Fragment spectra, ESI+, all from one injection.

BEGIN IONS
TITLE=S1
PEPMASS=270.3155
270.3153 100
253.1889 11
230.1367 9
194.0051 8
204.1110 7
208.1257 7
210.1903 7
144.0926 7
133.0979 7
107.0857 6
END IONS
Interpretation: Tentative composition C18H40N+. Elutes at 407 s.

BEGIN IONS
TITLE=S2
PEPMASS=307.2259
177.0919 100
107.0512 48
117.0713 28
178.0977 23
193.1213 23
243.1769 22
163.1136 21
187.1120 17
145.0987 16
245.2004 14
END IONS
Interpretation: Tentative composition C19H31O3+. A better scan would help confirm this. Elutes at 353 s.

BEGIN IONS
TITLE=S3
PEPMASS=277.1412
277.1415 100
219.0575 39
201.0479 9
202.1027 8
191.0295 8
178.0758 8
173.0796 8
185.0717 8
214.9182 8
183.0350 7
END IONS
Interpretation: The ion is C14H22NaO4+. Another ion of the same compound would help confirm this. Elutes at 282 s.

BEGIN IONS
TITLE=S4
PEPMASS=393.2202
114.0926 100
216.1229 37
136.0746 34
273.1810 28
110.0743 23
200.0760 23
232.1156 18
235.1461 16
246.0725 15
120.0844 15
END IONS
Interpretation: By mass alone: 114.0926 C6H12NO+. No confident formula. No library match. Elutes at 179 s.

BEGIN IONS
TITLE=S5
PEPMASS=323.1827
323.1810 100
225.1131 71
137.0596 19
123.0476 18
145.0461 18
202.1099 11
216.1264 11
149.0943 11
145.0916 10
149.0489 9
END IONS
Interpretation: No confident formula. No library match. Elutes at 276 s.

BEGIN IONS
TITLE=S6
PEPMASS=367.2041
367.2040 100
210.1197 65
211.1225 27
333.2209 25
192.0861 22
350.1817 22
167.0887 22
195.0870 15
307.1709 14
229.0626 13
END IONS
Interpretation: No confident formula. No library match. Elutes at 279 s.

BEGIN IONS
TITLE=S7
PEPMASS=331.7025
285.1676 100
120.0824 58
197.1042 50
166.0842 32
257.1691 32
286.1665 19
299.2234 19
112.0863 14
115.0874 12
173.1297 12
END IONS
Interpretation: By mass alone: 115.0874 C5H11N2O+. No confident formula. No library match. Elutes at 182 s.

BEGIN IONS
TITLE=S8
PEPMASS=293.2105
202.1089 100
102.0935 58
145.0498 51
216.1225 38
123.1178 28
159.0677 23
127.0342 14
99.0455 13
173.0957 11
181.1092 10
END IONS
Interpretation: By mass alone: 123.1178 C9H15+, 99.0455 C5H7O2+. No confident formula. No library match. Elutes at 223 s.

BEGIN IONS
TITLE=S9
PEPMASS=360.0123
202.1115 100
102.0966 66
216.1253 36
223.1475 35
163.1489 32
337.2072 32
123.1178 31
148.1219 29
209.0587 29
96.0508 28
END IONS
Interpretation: By mass alone: 123.1178 C9H15+. No confident formula. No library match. Elutes at 341 s.

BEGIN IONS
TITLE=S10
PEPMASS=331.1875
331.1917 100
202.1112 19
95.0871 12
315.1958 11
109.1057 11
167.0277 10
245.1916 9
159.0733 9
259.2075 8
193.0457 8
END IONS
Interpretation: Tentative composition C18H28NaO4+. A better scan would help confirm this. Elutes at 335 s.

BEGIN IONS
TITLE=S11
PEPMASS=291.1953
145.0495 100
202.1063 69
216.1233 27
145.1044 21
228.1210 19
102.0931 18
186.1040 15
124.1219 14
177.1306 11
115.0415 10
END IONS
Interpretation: Tentative composition C18H27O3+. Some main peaks are unassigned, so the spectrum may be mixed. Elutes at 247 s.

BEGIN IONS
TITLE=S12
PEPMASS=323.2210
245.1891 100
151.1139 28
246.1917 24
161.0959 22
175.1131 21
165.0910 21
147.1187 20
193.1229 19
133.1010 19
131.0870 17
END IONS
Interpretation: Ion C19H31O4+, likely [M+H]+ of C19H30O4; structure open. Elutes at 375 s.

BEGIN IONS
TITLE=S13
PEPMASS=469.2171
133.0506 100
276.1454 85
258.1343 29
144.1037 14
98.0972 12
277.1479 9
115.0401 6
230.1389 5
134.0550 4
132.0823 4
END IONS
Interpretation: By mass alone: 115.0401 C5H7O3+, 98.0972 C6H12N+. No confident formula. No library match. Elutes at 190 s.

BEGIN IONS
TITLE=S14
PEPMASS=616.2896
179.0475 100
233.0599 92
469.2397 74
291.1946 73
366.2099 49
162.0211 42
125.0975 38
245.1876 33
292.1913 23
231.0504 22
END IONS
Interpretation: By mass alone: 125.0975 C8H13O+. No confident formula. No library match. Elutes at 264 s.

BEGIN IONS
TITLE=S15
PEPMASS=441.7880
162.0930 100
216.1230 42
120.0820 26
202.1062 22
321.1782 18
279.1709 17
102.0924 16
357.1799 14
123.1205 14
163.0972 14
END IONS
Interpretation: By mass alone: 120.0820 C8H10N+, 102.0924 C5H12NO+. Commonly read as 120.0820 (phenylalanine immonium), though other structures fit. No confident formula. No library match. Elutes at 213 s.

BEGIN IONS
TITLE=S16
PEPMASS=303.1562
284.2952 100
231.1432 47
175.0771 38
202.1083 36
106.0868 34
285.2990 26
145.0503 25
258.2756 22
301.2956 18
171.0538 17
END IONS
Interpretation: By mass alone: 106.0868 C4H12NO2+. No confident formula. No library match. Elutes at 330 s.

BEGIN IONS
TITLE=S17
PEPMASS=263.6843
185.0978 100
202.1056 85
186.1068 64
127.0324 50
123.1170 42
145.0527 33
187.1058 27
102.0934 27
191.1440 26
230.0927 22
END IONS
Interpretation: No confident formula. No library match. Elutes at 241 s.

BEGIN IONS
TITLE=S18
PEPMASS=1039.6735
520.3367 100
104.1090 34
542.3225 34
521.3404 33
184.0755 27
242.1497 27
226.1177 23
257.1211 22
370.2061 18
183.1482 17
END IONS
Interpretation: Tentative composition C52H101N2O14P2+. A better scan would help confirm this. Elutes at 351 s.
Annotated peaks: 184.0755 C12H10NO+

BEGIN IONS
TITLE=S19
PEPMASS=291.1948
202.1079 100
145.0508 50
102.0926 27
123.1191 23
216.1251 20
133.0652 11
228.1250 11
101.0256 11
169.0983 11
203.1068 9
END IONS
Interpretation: Tentative composition C18H27O3+. A better scan would help confirm this. Some main peaks are unassigned, so the spectrum may be mixed. Elutes at 291 s.

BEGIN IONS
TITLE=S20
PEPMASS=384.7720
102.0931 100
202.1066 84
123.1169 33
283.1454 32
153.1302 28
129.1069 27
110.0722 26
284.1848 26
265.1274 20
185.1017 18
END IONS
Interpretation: By mass alone: 123.1169 C9H15+. No confident formula. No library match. Elutes at 180 s.

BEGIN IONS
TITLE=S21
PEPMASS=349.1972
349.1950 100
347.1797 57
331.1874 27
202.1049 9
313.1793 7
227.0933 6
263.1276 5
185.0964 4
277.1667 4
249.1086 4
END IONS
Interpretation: Neutral losses: H2O to 331.1874. No confident formula. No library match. Elutes at 300 s.

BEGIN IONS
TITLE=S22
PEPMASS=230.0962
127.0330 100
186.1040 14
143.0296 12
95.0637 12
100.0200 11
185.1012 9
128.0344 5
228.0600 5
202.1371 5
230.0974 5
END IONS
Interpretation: Tentative composition C9H16N3O2S+. The call may need more than this one scan. Elutes at 219 s.
Annotated peaks: 127.0330 C5H7N2S+ | 230.0974 C9H16N3O2S+ (precursor)

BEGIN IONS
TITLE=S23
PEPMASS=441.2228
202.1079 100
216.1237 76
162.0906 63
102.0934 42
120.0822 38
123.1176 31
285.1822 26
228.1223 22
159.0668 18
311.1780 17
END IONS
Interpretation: By mass alone: 123.1176 C9H15+, 120.0822 C8H10N+. Commonly read as 120.0822 (phenylalanine immonium), though other structures fit. No confident formula. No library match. Elutes at 214 s.

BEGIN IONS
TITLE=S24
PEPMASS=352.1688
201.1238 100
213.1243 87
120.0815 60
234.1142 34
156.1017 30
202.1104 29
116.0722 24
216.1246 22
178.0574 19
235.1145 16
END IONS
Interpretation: By mass alone: 120.0815 C8H10N+. Commonly read as 120.0815 (phenylalanine immonium), though other structures fit. Candidate ion formulas, none certain: C17H26N3O3S+ (83% of fragment height). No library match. Elutes at 202 s.

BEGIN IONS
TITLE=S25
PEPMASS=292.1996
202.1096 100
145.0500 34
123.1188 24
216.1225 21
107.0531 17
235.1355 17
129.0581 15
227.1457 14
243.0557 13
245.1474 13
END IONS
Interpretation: No confident formula. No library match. Elutes at 249 s.

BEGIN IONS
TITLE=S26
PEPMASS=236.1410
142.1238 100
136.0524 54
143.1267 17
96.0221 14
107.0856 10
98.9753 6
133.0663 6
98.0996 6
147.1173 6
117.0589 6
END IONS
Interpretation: By mass alone: 147.1173 C11H15+, 142.1238 C8H16NO+, 107.0856 C8H11+. No confident formula. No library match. Elutes at 246 s.

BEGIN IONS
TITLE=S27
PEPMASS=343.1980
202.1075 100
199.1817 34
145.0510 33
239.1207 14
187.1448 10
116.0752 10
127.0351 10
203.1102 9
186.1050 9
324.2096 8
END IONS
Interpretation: Tentative composition C15H27N4O5+. The call may need more than this one scan. Elutes at 170 s.
Possible structures for C15H26N4O5 [M+H]+ (probability): 0.30 Val-Pro-Gln, CC(C)C(N)C(=O)N1CCCC1C(=O)NC(CCC(N)=O)C(=O)O | 0.70 not listed
Annotated peaks: 187.1448 C9H19N2O2+ | 199.1817 C11H23N2O+ | 202.1075 C9H16NO4+

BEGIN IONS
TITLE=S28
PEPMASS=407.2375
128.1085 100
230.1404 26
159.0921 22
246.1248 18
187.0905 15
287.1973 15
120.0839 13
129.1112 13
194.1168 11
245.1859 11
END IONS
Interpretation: Neutral losses: C6H10O5 to 245.1859. By mass alone: 159.0921 C10H11N2+, 128.1085 C7H14NO+. Commonly read as 159.0921 (tryptophan immonium), though other structures fit. No confident formula. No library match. Elutes at 197 s.

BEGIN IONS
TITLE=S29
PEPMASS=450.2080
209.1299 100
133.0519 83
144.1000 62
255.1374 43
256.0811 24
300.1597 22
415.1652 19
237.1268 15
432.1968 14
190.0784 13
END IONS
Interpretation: No confident formula. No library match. Elutes at 138 s.

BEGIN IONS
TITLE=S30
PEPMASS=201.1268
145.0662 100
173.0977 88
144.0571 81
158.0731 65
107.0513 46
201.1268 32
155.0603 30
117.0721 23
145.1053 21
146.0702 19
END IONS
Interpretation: The ion is C14H17O+. A better scan would help confirm this. Elutes at 219 s.
Annotated peaks: 144.0571 C10H8O+• | 145.0662 C10H9O+ | 158.0731 C11H10O+• | 173.0977 C12H13O+ | 201.1268 C14H17O+ (precursor)

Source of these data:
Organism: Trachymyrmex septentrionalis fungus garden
Mass spectrometer: maXis
Method: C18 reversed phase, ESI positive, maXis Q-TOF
Extract: dichloromethane:methanol 2:1
Material: fungus garden
Dataset: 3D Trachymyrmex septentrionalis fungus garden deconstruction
